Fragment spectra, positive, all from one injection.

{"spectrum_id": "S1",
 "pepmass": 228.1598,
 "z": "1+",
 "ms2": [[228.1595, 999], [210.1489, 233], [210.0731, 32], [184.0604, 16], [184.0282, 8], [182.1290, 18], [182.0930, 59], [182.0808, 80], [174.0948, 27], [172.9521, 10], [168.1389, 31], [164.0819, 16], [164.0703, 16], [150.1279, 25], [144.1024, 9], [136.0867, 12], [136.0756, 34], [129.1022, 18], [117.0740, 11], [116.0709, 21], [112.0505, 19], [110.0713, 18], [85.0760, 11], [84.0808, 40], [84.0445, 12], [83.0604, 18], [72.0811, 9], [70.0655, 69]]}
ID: Best ion formula, uncertain: C12H22NO3+. Estimated probability 0.82. tR 0.3 min.
Peak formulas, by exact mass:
  70.0655 C4H8N+
  84.0445 C4H6NO+
  84.0808 C5H10N+
  116.0709 C5H10NO2+
  144.1024 C7H14NO2+
  150.1279 C10H16N+
  168.1389 C10H18NO+
  182.0930 C10H14O3+•
  210.1489 C12H20NO2+
  228.1595 C12H22NO3+ (precursor)

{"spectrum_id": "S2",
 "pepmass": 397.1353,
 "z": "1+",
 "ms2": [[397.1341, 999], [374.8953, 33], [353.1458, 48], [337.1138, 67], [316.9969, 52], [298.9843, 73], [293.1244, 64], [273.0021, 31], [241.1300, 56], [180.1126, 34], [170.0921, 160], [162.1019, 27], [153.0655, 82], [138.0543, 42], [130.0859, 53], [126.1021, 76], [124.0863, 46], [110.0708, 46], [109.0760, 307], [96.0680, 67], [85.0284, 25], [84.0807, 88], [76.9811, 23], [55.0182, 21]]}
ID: Losses from the precursor: CO2 to 353.1458, C2H4O2 to 337.1138. Small ions: 170.0921 C7H12N3O2+, 126.1021 C6H12N3+, 124.0863 C6H10N3+, 110.0708 C5H8N3+, 109.0760 C6H9N2+, 85.0284 C4H5O2+, 84.0807 C5H10N+, 55.0182 C3H3O+. Often a marker: 110.0708 (histidine immonium), 84.0807 (lysine or pipecolate immonium); isomers are possible. Tentative formulas, best first: C16H21N4O8+ (score 0.43, explains 80%). tR 0.4 min.

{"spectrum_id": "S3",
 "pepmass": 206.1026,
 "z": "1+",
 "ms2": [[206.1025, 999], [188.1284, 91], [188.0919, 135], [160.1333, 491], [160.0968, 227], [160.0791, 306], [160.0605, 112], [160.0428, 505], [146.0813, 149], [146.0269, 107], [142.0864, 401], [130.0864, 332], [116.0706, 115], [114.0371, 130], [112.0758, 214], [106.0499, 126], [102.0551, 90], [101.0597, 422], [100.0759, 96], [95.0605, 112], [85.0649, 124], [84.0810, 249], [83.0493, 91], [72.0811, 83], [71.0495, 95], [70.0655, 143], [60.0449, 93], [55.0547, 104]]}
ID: Best ion formula, uncertain: C8H16NO5+. Estimated probability 0.80. tR 0.4 min.
Peak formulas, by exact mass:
  55.0547 C4H7+
  60.0449 C2H6NO+
  70.0655 C4H8N+
  71.0495 C4H7O+
  72.0811 C4H10N+
  83.0493 C5H7O+
  84.0810 C5H10N+
  85.0649 C5H9O+
  100.0759 C5H10NO+
  101.0597 C5H9O2+
  102.0551 C4H8NO2+
  106.0499 C3H8NO3+
  112.0758 C6H10NO+
  116.0706 C5H10NO2+
  130.0864 C6H12NO2+
  142.0864 C7H12NO2+
  146.0813 C6H12NO3+
  160.0605 C6H10NO4+
  160.0968 C7H14NO3+
  188.0919 C8H14NO4+
  206.1025 C8H16NO5+ (precursor)

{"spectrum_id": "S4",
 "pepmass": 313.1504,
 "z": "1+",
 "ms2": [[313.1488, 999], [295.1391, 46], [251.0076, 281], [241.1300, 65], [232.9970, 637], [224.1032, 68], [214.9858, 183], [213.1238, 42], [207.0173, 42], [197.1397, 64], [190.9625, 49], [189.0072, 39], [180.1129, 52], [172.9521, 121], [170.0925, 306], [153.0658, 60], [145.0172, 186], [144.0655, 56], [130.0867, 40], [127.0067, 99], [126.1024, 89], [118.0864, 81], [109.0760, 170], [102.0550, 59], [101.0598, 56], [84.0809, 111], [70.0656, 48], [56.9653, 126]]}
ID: Small ions: 170.0925 C7H12N3O2+, 153.0658 C7H9N2O2+, 144.0655 C6H10NO3+, 130.0867 C6H12NO2+, 126.1024 C6H12N3+, 118.0864 C5H12NO2+, 109.0760 C6H9N2+, 102.0550 C4H8NO2+, 101.0598 C5H9O2+, 84.0809 C5H10N+, 70.0656 C4H8N+. Often a marker: 84.0809 (lysine or pipecolate immonium); isomers are possible. tR 0.4 min.

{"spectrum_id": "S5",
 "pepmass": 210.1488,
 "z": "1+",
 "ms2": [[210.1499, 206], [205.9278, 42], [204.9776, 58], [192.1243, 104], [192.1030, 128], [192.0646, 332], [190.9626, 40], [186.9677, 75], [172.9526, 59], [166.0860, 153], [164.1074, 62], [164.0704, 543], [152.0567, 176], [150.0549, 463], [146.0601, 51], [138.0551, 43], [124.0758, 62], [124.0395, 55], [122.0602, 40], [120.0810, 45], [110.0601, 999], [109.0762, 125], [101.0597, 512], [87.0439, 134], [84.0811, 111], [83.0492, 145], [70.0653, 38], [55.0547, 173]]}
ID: Best ion formula, uncertain: C12H20NO2+. Estimated probability 0.84. tR 0.4 min.
Peak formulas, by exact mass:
  55.0547 C4H7+
  83.0492 C5H7O+
  84.0811 C5H10N+
  87.0439 C4H7O2+
  101.0597 C5H9O2+
  110.0601 C6H8NO+
  120.0810 C8H10N+
  122.0602 C7H8NO+
  124.0395 C6H6NO2+
  124.0758 C7H10NO+
  138.0551 C7H8NO2+
  164.1074 C10H14NO+
  166.0860 C9H12NO2+
  210.1499 C12H20NO2+ (precursor)

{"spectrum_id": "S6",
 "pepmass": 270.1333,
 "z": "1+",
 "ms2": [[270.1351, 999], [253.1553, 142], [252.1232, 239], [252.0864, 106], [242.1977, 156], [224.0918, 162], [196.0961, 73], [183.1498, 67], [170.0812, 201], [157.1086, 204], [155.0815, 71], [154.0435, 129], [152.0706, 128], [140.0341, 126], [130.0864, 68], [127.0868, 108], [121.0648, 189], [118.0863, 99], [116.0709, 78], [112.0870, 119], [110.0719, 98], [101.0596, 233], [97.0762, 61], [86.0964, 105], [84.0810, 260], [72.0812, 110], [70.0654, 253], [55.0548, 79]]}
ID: Best ion formula, uncertain: C13H20NO5+. Estimated probability 0.51. tR 0.4 min.
Peak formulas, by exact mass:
  55.0548 C4H7+
  70.0654 C4H8N+
  72.0812 C4H10N+
  84.0810 C5H10N+
  86.0964 C5H12N+
  101.0596 C5H9O2+
  116.0709 C5H10NO2+
  118.0863 C5H12NO2+
  121.0648 C8H9O+
  130.0864 C6H12NO2+
  140.0341 C6H6NO3+
  152.0706 C8H10NO2+
  170.0812 C8H12NO3+
  196.0961 C10H14NO3+
  224.0918 C11H14NO4+
  252.1232 C13H18NO4+
  270.1351 C13H20NO5+ (precursor)

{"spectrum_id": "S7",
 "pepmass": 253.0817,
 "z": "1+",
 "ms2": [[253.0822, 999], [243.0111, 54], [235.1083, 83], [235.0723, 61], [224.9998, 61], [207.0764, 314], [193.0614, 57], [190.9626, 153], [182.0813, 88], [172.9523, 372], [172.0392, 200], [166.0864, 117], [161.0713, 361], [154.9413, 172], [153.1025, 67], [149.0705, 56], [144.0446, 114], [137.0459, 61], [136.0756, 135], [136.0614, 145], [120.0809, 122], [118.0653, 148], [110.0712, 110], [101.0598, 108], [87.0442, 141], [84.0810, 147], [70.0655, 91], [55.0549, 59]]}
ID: Losses from the precursor: H2O to 235.0723, CH2O2 to 207.0764, C2H4O2 to 193.0614. Small ions: 153.1025 C8H13N2O+, 137.0459 C5H5N4O+, 136.0756 C8H10NO+, 120.0809 C8H10N+, 118.0653 C8H8N+, 110.0712 C5H8N3+, 101.0598 C5H9O2+, 87.0442 C4H7O2+, 84.0810 C5H10N+, 70.0655 C4H8N+, 55.0549 C4H7+. Often a marker: 136.0756 (tyrosine immonium), 120.0809 (phenylalanine immonium), 110.0712 (histidine immonium); isomers are possible. tR 0.4 min.

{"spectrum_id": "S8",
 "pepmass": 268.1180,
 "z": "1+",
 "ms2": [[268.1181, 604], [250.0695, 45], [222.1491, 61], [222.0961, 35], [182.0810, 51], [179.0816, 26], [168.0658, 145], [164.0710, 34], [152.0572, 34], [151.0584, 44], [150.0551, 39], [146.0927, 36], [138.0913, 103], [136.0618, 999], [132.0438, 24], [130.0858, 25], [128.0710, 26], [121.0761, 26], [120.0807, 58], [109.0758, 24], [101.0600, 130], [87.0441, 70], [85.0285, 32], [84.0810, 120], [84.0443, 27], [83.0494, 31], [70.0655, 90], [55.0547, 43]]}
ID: Best ion formula, uncertain: C13H18NO5+. Another ion of the same compound would help confirm this. tR 0.4 min.

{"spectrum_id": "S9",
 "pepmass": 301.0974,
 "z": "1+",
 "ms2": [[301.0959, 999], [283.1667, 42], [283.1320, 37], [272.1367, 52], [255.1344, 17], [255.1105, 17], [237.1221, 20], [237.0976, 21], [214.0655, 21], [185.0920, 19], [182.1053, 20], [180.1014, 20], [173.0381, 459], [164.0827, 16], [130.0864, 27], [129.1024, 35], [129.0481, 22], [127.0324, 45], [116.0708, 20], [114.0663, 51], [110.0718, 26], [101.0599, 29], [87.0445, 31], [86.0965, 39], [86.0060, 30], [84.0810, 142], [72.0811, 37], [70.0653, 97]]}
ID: Small ions: 130.0864 C6H12NO2+, 129.1024 C6H13N2O+, 114.0663 C4H8N3O+, 101.0599 C5H9O2+, 87.0445 C4H7O2+, 86.0965 C5H12N+, 84.0810 C5H10N+, 72.0811 C4H10N+, 70.0653 C4H8N+. Often a marker: 84.0810 (lysine or pipecolate immonium), 70.0653 (proline immonium); isomers are possible. Tentative formulas, best first: C11H17N4O4S+ (score 0.19, explains 86%). tR 0.4 min.

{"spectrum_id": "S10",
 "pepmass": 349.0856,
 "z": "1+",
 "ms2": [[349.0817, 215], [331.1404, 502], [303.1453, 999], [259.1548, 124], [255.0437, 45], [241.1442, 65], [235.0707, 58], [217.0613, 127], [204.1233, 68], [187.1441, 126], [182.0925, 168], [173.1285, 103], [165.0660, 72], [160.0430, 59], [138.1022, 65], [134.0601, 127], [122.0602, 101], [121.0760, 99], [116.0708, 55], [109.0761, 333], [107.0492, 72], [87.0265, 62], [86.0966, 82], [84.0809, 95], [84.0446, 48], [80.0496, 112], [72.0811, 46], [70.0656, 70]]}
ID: Best ion formula, uncertain: C16H17N2O5S+. Another ion of the same compound would help confirm this. Some main peaks are unassigned, so the spectrum may be mixed. tR 0.5 min.

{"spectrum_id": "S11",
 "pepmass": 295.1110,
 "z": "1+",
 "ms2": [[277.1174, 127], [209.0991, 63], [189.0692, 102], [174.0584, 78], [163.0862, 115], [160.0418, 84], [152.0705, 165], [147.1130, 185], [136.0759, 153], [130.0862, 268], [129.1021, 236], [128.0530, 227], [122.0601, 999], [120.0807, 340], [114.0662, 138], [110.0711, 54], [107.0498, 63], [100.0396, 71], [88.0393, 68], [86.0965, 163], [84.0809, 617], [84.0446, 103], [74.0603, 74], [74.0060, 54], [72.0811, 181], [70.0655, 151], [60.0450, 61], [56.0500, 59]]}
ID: Tentative formulas, best first: C14H19N2O3S+ (score 0.66, explains 88%). The first would be C14H18N2O3S as [M+H]+. Assuming C14H19N2O3S+: fragments: 209.0991 C12H17OS+, 189.0692 C7H13N2O2S+, 174.0584 C7H12NO2S+, 163.0862 C9H11N2O+, 160.0418 C6H10NO2S+, 152.0705 C8H10NO2+, 147.1130 C6H15N2O2+, 136.0759 C8H10NO+, 130.0862 C6H12NO2+, 129.1021 C6H13N2O+, 128.0530 C6H10NS+, 122.0601 C7H8NO+, 120.0807 C8H10N+, 107.0498 C7H7O+, 100.0396 C4H6NO2+, 88.0393 C3H6NO2+, 86.0965 C5H12N+, 84.0809 C5H10N+, 84.0446 C4H6NO+, 74.0603 C3H8NO+, 74.0060 C2H4NS+, 72.0811 C4H10N+, 70.0655 C4H8N+, 60.0450 C2H6NO+, 56.0500 C3H6N+. tR 0.5 min.

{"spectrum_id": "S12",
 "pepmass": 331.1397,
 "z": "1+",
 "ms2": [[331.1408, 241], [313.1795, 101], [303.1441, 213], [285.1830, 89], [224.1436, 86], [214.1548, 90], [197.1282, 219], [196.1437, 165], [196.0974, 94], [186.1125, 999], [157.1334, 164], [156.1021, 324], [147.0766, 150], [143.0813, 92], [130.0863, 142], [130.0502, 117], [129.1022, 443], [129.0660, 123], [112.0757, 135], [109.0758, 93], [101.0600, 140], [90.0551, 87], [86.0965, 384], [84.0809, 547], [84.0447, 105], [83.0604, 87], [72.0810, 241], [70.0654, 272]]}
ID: Losses from the precursor: CO to 303.1441. Tentative formulas, best first: C16H19N4O4+ (score 0.56, explains 97%). The first would be C16H18N4O4 as [M+H]+. Assuming C16H19N4O4+: assigned ions: 303.1441 C15H19N4O3+, 196.0974 C10H14NO3+, 156.1021 C8H14NO2+, 147.0766 C5H11N2O3+, 143.0813 C6H11N2O2+, 130.0863 C6H12NO2+, 130.0502 C5H8NO3+, 129.1022 C6H13N2O+, 129.0660 C5H9N2O2+, 112.0757 C6H10NO+, 109.0758 C6H9N2+, 101.0600 C5H9O2+, 90.0551 C3H8NO2+, 86.0965 C5H12N+, 84.0809 C5H10N+, 84.0447 C4H6NO+, 83.0604 C4H7N2+, 72.0810 C4H10N+, 70.0654 C4H8N+. tR 0.5 min.

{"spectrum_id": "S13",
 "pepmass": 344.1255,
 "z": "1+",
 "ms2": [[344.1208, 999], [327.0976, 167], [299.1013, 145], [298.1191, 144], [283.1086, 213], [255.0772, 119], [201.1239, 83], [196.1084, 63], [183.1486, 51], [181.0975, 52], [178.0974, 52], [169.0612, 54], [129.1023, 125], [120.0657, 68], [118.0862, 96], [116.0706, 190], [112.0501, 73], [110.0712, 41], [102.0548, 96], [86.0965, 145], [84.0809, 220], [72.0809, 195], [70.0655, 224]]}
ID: Losses from the precursor: CH2O2 to 298.1191. Small ions: 169.0612 C7H9N2O3+, 129.1023 C6H13N2O+, 120.0657 C4H10NO3+, 118.0862 C5H12NO2+, 116.0706 C5H10NO2+, 112.0501 C4H6N3O+, 110.0712 C5H8N3+, 102.0548 C4H8NO2+, 86.0965 C5H12N+, 84.0809 C5H10N+, 72.0809 C4H10N+, 70.0655 C4H8N+. Often a marker: 110.0712 (histidine immonium), 86.0965 (leucine or isoleucine immonium), 84.0809 (lysine or pipecolate immonium); isomers are possible. tR 0.5 min.

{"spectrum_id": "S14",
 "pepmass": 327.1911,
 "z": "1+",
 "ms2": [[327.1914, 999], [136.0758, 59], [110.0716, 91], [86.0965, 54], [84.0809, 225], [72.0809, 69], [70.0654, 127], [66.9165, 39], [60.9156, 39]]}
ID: Small ions: 136.0758 C8H10NO+, 110.0716 C5H8N3+, 86.0965 C5H12N+, 84.0809 C5H10N+, 72.0809 C4H10N+, 70.0654 C4H8N+. Often a marker: 136.0758 (tyrosine immonium), 110.0716 (histidine immonium), 86.0965 (leucine or isoleucine immonium); isomers are possible. tR 0.5 min.

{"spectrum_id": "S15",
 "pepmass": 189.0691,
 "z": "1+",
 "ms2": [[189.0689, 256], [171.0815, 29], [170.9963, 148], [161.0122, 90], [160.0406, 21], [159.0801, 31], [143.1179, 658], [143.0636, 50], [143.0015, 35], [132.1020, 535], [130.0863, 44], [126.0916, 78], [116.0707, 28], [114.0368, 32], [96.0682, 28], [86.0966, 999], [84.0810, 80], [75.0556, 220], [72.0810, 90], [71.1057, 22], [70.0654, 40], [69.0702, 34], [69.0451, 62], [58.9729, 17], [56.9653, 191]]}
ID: Best ion formula, uncertain: C7H13N2O2S+. This spectrum alone may not be enough to confirm it. tR 0.5 min.

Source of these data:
Sample origin: Homo sapiens
MS platform: Q Exactive
Treatment: Rox diet
Time: 14 days after diet start
Material: feces
Clinical group: rheumatoid arthritis
Project: Pilot Data - Human Rheumatoid arthritis
MassIVE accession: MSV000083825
